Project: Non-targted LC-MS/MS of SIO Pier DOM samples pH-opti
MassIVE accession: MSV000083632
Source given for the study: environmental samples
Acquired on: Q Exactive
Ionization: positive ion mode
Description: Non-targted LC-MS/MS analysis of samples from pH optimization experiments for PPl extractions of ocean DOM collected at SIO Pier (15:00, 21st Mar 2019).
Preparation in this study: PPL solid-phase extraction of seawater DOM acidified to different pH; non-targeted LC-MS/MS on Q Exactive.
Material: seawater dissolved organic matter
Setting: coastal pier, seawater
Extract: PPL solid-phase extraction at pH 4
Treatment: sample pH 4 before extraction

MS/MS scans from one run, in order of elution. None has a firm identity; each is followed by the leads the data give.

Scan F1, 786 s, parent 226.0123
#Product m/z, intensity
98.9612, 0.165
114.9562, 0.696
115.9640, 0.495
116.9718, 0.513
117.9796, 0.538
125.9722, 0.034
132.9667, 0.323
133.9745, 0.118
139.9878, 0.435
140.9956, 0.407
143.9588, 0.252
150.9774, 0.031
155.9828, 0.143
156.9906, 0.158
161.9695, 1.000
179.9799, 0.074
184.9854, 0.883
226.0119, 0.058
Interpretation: Reads as inorganic or metal-containing ion. Confidence 0.80.

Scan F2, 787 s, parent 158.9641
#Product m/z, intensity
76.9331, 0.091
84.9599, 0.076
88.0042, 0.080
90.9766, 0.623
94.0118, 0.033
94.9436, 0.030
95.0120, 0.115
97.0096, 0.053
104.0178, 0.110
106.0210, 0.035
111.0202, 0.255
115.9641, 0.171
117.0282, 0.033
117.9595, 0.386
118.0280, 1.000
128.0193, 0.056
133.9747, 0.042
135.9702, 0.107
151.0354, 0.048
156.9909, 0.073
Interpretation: Reads as inorganic or metal-containing ion. This scan alone may not settle the call. Confidence 0.78.

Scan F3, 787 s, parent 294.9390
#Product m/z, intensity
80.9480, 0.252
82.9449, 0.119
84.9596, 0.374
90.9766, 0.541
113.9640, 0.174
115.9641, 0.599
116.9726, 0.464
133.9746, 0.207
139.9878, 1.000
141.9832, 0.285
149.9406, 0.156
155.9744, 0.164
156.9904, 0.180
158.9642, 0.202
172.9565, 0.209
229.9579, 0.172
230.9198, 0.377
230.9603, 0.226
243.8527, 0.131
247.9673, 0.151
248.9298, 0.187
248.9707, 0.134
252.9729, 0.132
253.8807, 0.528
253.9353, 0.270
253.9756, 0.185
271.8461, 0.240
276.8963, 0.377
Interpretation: Reads as inorganic or metal-containing ion. Confidence 0.65.

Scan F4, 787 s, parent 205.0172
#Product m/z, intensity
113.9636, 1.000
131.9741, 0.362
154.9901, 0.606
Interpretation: Likely iron adduct ion: FeC7H9N4+. Confidence 0.87.

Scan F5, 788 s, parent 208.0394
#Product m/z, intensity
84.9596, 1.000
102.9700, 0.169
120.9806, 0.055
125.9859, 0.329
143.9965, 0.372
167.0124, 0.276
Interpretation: Likely calcium adduct ion: CaC7H10N3O2+. Confidence 0.60.

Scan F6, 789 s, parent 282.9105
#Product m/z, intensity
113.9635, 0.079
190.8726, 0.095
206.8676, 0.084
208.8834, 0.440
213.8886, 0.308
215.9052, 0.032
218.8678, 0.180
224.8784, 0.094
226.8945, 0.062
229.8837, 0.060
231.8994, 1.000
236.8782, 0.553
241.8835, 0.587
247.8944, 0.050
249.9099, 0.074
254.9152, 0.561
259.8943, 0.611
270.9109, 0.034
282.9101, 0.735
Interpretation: Reads as inorganic or metal-containing ion. Confidence 0.80.

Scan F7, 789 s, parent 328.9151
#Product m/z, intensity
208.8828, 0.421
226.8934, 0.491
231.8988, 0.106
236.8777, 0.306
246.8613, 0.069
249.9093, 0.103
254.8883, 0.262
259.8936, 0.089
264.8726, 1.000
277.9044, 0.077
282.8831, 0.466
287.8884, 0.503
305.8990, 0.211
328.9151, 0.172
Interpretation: Reads as inorganic or metal-containing ion. Confidence 0.80.

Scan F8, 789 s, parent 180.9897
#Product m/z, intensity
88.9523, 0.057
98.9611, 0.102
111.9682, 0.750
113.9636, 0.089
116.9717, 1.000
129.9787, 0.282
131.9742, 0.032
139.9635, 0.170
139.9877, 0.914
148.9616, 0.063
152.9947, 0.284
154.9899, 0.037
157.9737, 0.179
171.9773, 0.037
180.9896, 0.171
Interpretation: Reads as inorganic or metal-containing ion. Confidence 0.80.

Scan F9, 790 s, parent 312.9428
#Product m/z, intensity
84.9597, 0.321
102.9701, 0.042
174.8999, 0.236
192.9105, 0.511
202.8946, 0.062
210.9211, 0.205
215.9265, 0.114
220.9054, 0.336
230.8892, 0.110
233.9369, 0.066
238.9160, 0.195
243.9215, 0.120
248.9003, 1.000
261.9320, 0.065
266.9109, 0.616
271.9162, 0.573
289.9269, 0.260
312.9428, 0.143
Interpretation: Reads as inorganic or metal-containing ion. Confidence 0.80.

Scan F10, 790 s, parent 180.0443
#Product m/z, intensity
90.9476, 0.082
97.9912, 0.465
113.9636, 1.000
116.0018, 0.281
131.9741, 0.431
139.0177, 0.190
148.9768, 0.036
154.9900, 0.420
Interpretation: Likely calcium adduct ion: CaC6H10N3O+. Confidence 0.79.

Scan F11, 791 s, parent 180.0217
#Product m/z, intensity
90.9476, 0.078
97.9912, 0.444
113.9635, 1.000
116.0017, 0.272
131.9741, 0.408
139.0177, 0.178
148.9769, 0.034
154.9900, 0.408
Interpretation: Likely iron adduct ion: FeC6H10N3+. Confidence 0.96.

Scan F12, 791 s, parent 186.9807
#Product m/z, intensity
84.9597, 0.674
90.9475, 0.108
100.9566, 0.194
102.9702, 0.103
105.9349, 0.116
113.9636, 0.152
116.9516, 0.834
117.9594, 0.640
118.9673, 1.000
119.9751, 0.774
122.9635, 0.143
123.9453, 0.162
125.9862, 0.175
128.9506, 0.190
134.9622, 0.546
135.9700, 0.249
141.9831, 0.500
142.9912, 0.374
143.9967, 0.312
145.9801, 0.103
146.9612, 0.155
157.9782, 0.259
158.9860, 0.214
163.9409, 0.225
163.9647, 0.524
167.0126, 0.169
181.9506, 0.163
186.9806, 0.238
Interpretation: Reads as inorganic or metal-containing ion. Confidence 0.80.

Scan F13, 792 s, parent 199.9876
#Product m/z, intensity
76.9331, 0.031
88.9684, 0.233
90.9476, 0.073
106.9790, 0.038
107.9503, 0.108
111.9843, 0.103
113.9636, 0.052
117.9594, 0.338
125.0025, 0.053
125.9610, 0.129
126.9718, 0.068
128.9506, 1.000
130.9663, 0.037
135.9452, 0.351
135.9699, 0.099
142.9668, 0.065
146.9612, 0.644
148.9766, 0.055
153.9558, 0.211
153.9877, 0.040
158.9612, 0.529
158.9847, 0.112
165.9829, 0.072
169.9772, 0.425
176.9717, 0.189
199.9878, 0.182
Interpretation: Reads as inorganic or metal-containing ion. Confidence 0.80.

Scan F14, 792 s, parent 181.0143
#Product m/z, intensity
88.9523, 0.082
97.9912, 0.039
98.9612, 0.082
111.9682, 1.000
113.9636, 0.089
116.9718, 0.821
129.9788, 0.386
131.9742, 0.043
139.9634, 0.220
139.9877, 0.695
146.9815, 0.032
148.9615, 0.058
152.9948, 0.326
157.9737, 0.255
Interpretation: Reads as inorganic or metal-containing ion. Confidence 0.80.

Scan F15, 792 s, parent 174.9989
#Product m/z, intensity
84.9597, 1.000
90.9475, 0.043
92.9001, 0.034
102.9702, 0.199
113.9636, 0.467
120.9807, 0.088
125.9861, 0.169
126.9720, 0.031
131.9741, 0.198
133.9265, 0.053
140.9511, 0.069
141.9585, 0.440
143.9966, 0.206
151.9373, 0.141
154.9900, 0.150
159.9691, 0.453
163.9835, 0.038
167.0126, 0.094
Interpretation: Reads as inorganic or metal-containing ion. Confidence 0.80.

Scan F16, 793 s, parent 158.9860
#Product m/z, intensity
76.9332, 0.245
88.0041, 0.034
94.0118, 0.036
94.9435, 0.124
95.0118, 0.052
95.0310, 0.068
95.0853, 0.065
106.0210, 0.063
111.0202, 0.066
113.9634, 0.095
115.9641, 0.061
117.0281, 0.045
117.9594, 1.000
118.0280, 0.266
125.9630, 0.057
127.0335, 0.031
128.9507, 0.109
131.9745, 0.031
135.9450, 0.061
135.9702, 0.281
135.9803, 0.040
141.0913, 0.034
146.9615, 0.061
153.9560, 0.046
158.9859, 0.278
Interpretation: Reads as inorganic or metal-containing ion. Confidence 0.80.

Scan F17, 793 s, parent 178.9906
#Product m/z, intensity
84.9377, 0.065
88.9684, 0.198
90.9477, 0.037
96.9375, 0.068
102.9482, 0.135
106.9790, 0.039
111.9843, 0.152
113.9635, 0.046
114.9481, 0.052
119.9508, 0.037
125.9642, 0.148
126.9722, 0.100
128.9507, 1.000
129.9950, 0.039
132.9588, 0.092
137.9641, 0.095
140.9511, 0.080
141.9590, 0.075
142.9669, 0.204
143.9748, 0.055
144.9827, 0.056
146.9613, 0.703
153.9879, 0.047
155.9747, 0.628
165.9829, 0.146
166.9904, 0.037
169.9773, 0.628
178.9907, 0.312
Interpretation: Reads as inorganic or metal-containing ion. Confidence 0.80.

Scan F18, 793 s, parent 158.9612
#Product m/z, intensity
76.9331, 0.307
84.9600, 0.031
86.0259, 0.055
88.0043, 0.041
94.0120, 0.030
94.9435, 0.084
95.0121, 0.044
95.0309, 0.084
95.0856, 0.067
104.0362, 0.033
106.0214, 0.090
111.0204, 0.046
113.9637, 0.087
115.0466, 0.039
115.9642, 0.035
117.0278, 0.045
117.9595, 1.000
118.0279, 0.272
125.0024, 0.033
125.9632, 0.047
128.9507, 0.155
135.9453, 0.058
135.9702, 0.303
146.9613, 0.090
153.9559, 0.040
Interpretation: Reads as inorganic or metal-containing ion. Confidence 0.80.

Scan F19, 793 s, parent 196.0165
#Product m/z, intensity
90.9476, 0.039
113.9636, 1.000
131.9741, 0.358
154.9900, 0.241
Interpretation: Reads as inorganic or metal-containing ion. Confidence 0.80.
